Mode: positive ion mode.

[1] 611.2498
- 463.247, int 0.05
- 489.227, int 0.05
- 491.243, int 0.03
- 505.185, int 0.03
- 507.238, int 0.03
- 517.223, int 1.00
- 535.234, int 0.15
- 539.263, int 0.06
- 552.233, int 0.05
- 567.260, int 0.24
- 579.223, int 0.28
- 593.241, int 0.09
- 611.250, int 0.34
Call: C34H35N4O7+; most likely C34H34N4O7 as [M+H]+. No structure assigned. This scan alone may not settle the call. (p = 0.78). Retention time: 15.7 min.

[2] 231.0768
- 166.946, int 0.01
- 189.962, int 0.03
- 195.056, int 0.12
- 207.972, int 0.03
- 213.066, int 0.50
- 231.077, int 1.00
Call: Precursor loses H2O to 213.066, 2 H2O to 195.056. Ranked ion formulas (unconfirmed): C12H11N2O3+ 0.89. If right, neutral C12H10N2O3, [M+H]+. Retention time: 15.8 min.

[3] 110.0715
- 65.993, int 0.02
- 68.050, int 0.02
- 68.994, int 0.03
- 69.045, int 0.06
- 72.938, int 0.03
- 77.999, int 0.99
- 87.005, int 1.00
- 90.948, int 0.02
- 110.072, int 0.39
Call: The ion is C5H8N3+. This scan alone may not settle the call. Much of the strong signal is not assigned to this ion. Retention time: 15.8 min.

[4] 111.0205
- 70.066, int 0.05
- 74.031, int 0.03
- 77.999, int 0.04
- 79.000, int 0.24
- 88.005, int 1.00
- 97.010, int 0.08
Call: The ion is C2H8O3P+. This scan alone may not settle the call. Much of the strong signal is not assigned to this ion. Retention time: 15.8 min.

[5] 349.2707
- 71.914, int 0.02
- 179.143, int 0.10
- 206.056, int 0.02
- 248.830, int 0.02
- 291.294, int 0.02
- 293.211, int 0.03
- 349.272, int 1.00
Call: Precursor loses C4H8 to 293.211. Retention time: 15.8 min.

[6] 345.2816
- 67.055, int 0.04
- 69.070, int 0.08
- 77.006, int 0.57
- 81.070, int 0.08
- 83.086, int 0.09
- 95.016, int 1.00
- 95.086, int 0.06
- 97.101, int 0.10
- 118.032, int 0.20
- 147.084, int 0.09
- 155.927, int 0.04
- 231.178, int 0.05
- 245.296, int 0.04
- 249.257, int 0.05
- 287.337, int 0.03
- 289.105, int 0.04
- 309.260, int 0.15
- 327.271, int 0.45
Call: Precursor loses H2O to 327.271. Low-mass fragments fit 97.101 C7H13+, 95.086 C7H11+, 83.086 C6H11+, 81.070 C6H9+, 69.070 C5H9+. Ranked ion formulas (unconfirmed): C20H41O2S+ 0.89. If right, neutral C20H40O2S, [M+H]+. Retention time: 15.8 min.

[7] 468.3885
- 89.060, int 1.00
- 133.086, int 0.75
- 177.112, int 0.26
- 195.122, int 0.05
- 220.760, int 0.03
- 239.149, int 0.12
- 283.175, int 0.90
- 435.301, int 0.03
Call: C24H54NO7+; most likely C24H50O7 as [M+NH4]+. No structure assigned. (p = 0.84). Retention time: 15.8 min.
Structure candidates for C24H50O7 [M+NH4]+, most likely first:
- Hexaethylene glycol monododecyl ether, CCCCCCCCCCCCOCCOCCOCCOCCOCCOCCO 0.38
- CCCCCCCCCCC(C)OCCOCCOCCOCCOCCOCCO (in silico) 0.05
- something else 0.57

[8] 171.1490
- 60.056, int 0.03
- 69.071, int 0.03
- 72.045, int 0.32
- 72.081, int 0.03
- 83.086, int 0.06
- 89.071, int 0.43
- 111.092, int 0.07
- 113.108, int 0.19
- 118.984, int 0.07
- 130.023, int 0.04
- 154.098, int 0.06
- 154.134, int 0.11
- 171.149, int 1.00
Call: [M+H]+ of C9H18N2O; best candidate, uncertain: 3-Cyclohexyl-1,1-dimethylurea, CN(C)C(=O)NC1CCCCC1. (p = 0.66). Retention time: 15.8 min.
Structure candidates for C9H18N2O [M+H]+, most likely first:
- 3-Cyclohexyl-1,1-dimethylurea, CN(C)C(=O)NC1CCCCC1 0.66
- something else 0.34

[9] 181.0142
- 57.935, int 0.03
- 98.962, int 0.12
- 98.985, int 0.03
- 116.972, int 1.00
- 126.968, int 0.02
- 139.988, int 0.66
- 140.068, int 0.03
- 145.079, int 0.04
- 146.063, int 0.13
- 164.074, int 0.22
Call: Reads as inorganic or metal-containing ion. (p = 0.80). Retention time: 15.8 min.

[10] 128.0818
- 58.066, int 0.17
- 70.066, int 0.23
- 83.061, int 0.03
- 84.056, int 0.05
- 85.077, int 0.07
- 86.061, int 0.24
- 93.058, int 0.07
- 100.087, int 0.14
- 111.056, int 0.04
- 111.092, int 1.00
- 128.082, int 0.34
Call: Precursor loses CO to 100.087. Ion formula probably C5H10N3O+. Retention time: 15.8 min.

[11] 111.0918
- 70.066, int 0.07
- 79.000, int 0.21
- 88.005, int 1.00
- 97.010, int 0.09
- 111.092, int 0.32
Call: The ion is C6H11N2+. This scan alone may not settle the call. Much of the strong signal is not assigned to this ion. Retention time: 15.9 min.

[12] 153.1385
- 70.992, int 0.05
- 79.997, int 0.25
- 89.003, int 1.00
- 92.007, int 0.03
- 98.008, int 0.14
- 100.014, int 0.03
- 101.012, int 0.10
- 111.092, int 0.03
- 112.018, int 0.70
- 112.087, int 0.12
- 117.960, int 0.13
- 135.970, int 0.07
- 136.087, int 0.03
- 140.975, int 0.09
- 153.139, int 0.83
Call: The ion is C9H17N2+. This ion alone may not settle the call. Much of the strong signal is not assigned to this ion. Retention time: 15.9 min.

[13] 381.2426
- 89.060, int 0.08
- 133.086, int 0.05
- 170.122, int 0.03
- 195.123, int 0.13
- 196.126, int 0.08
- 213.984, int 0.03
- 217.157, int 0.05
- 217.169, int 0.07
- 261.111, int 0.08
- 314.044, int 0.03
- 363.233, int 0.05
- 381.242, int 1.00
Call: Precursor loses H2O to 363.233. Low-mass fragments fit 133.086 C6H13O3+, 89.060 C4H9O2+. Commonly read as 133.086 (polyethylene glycol unit), 89.060 (polyethylene glycol unit), though other structures fit. Retention time: 15.9 min.

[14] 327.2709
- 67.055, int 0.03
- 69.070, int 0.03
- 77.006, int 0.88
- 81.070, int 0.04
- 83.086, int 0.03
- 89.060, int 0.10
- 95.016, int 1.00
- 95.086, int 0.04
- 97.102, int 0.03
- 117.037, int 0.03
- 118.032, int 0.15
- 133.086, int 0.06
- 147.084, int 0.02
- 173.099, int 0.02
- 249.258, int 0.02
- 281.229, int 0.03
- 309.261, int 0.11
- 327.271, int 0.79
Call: Precursor loses H2O to 309.261. Low-mass fragments fit 89.060 C4H9O2+. Retention time: 15.9 min.

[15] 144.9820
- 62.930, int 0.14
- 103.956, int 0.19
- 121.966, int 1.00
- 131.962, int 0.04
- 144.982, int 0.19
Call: Reads as inorganic or metal-containing ion. (p = 0.80). Retention time: 15.9 min.

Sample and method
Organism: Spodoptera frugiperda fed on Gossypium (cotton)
Acquired on: Q Exactive
Preparation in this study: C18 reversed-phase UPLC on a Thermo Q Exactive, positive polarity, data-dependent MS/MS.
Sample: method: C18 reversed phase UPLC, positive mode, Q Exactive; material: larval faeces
Title: Massive Cotton pos gutcontent faeces
